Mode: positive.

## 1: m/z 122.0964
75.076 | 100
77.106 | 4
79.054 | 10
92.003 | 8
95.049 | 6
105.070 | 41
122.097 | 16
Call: Ion formula C8H12N+; adduct and structure open. Much of the strong signal is not assigned to this ion. The spectrum may be mixed. Retention time: 1269 s. Collision energy 53.

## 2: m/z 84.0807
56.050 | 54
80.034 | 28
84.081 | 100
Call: Ion formula C5H10N+; adduct and structure open. A better scan would help confirm this. The spectrum may be mixed. Retention time: 1269 s. Collision energy 53.
Chance of each structure for C5H9N [M+H]+: Pentanenitrile, CCCCC#N (12%); 2-Methylbutyronitrile, CCC(C)C#N (5%); something else (83%)
Peak assignments: 84.081 C5H10N+ (precursor); 56.050 C3H6N+

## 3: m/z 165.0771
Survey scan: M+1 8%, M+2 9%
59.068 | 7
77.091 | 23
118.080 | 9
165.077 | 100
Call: Ion formula C7H9N4O+; adduct and structure open. A better scan would help confirm this. Retention time: 1270 s. Collision energy 53.

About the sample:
Instrument: Thermo Q Exactive Orbitrap
Run type: blank
Study: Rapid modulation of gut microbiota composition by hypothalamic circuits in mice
